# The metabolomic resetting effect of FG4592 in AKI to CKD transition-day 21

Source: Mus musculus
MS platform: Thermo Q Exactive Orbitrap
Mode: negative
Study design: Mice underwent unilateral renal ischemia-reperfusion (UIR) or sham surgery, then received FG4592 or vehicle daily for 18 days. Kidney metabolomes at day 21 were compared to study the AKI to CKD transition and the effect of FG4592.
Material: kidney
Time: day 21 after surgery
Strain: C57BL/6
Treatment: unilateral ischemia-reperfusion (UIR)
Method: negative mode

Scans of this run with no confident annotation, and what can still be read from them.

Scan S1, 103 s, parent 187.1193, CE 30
**Top (over 70%)** 131.0813 [C5H11N2O2- loss of C2H4N2]
**Mid (10 to 30%)** 125.0959, 145.0962 [C6H13N2O2- loss of CH2N2], 187.1205
**Low (up to 10%)** 55.0285, 59.0121, 103.0386, 132.0845, 170.0928
Interpretation: Likely Targinine, CNC(=N)NCCCC(N)C(=O)O (C7H16N4O2, [M-H]-). Class: Carboxylic acids and derivatives. (p = 0.82) The spectrum may be mixed.
Possible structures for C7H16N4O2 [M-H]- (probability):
- 82% Targinine, CNC(=N)NCCCC(N)C(=O)O
- 18% none of these

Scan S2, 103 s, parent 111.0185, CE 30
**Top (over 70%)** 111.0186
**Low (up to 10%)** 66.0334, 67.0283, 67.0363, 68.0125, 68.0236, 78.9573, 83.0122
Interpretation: Likely formula C4H4N2O2 ([M-H]-, ion C4H3N2O2-).

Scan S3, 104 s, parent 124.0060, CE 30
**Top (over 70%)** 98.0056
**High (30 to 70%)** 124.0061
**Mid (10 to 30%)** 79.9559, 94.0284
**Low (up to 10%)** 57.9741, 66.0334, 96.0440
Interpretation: Tentative composition C2H6NO3S-.

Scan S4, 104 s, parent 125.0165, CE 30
**Top (over 70%)** 98.0055 [C4H4NS- loss of HCN]
**High (30 to 70%)** 125.0164 [precursor]
**Low (up to 10%)** 57.9741 [CNS- loss of C4H5N], 79.9558, 94.0283, 99.0093
Interpretation: Likely formula C5H6N2S ([M-H]-, ion C5H5N2S-). A better scan would help confirm this. (p = 0.89)

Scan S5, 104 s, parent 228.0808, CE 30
**Top (over 70%)** 98.0056 [C4H4NS-], 125.0166 [C5H5N2S-]
**Low (up to 10%)** 57.9740, 126.0204, 145.0491
Interpretation: Likely Ergothioneine, C[N+](C)(C)C(Cc1cnc([S-])[nH]1)C(=O)O (C9H15N3O2S, [M-H]-). Class: Carboxylic acids and derivatives. (p = 0.83).
Possible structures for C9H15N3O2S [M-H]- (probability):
- 83% Ergothioneine, C[N+](C)(C)C(Cc1cnc([S-])[nH]1)C(=O)O
- 17% none of these

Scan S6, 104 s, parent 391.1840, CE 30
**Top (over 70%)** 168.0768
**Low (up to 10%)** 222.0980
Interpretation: Ranked ion formulas (unconfirmed): C20H27N2O6- (score 0.15, explains 92%).

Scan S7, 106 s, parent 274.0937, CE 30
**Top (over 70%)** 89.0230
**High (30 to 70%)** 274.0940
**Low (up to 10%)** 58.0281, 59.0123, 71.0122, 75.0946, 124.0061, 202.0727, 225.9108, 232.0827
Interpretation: Fragments with one fitting formula: 89.0230 C3H5O3-. Often a marker: 89.0230 (lactate); isomers are possible.

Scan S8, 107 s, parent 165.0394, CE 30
**Top (over 70%)** 165.0396 [precursor]
**High (30 to 70%)** 75.0072 [C2H3O3- loss of C3H6O3]
**Mid (10 to 30%)** 129.0180 [C5H5O4- loss of 2 H2O], 147.0288 [C5H7O5- loss of H2O]
**Low (up to 10%)** 57.0331 [C3H5O-], 59.0122 [C2H3O2- acetate or sugar cross-ring ion], 72.9915 [C2HO3- loss of C3H8O3], 89.0229 [C3H5O3- loss of C2H4O3], 121.0278, 147.0439
Interpretation: Likely Xylonic acid, O=C(O)C(O)C(O)C(O)CO (C5H10O6, [M-H]-). Class: Organooxygen compounds. (p = 0.77).
Possible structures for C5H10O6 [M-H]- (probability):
- 77% Xylonic acid, O=C(O)C(O)C(O)C(O)CO
- 23% none of these

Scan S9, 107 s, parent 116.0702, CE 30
**Top (over 70%)** 116.0704 [precursor]
**Low (up to 10%)** 73.0280 [C3H5O2- loss of C2H5N], 98.0233, 99.9245
Interpretation: Likely formula C5H11NO2 ([M-H]-, ion C5H10NO2-). (p = 0.81)

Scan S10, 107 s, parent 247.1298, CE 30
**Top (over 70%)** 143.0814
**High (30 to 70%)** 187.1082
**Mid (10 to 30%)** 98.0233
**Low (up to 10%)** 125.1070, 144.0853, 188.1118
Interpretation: Ranked ion formulas (unconfirmed): C10H19N2O5- (score 0.52, explains 81%). If right, neutral C10H20N2O5, [M-H]-. Under C10H19N2O5-: main product ions: 187.1082 C8H15N2O3-, 143.0814 C6H11N2O2-, 98.0233 C4H4NO2-. Mass differences fit C2H4O2 to 187.1082.

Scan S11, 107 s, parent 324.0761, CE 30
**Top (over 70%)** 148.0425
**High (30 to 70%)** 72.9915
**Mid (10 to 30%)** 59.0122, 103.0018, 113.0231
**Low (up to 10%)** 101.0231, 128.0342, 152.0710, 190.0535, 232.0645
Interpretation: Ranked ion formulas (unconfirmed): C11H20NO6P2- (score 0.38, explains 93%). Mass differences fit C6H8O6 to 148.0425. Fragments with one fitting formula: 113.0231 C5H5O3-, 103.0018 C3H3O4-, 72.9915 C2HO3-, 59.0122 C2H3O2-. Often a marker: 113.0231 (hexuronic acid or hexose fragment); isomers are possible.

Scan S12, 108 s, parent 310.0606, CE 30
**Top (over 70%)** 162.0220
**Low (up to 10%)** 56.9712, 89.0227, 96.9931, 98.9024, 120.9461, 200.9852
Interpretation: Ranked ion formulas (unconfirmed): C10H18NO6P2- (score 0.36, explains 75%).

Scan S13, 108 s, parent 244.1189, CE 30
**Top (over 70%)** 128.0340
**High (30 to 70%)** 116.0704
**Mid (10 to 30%)** 110.0232, 145.0967, 156.1014, 182.1179, 200.1274, 209.0919, 227.1040
**Low (up to 10%)** 98.0598
Interpretation: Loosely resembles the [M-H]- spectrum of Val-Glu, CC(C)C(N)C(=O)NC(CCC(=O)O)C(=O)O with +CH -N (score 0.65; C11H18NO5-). Ranked ion formulas (unconfirmed): C11H18NO5- (score 0.51, explains 70%). If right, neutral C11H19NO5, [M-H]-. Under C11H18NO5-: fragment formulas: 200.1274 C10H18NO3-, 182.1179 C10H16NO2-, 156.1014 C8H14NO2-, 128.0340 C5H6NO3-, 116.0704 C5H10NO2-, 110.0232 C5H4NO2-, 98.0598 C5H8NO-. Mass differences fit CO2 to 200.1274.

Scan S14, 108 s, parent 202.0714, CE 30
**Top (over 70%)** 88.0389 [C3H6NO2-], 173.0922
**High (30 to 70%)** 72.0074 [C2H2NO2-], 115.0860
**Mid (10 to 30%)** 58.0280 [C2H4NO-], 74.0228 [C2H4NO2-], 118.0491 [C4H8NO3- loss of C4H4O2], 141.1019, 159.0762, 202.0711 [precursor]
Interpretation: Tentative composition C8H12NO5-. A better scan would help confirm this. (p = 0.75)

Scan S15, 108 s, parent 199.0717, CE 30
**Top (over 70%)** 116.0701 [C5H10NO2- loss of C3HNO2], 132.0112
**High (30 to 70%)** 74.0229 [C2H4NO2-], 155.1178, 156.1020, 199.0716 [precursor]
**Mid (10 to 30%)** 114.0546 [C5H8NO2- loss of C3H3NO2], 137.0706 [C7H9N2O- loss of CH2O3], 169.0608 [C7H9N2O3- loss of CH2O]
**Low (up to 10%)** 99.0911 [C5H11N2- loss of C3O4]
Interpretation: Tentative composition C8H11N2O4-. Another ion of the same compound would help confirm this. (p = 0.80) The spectrum may be mixed.
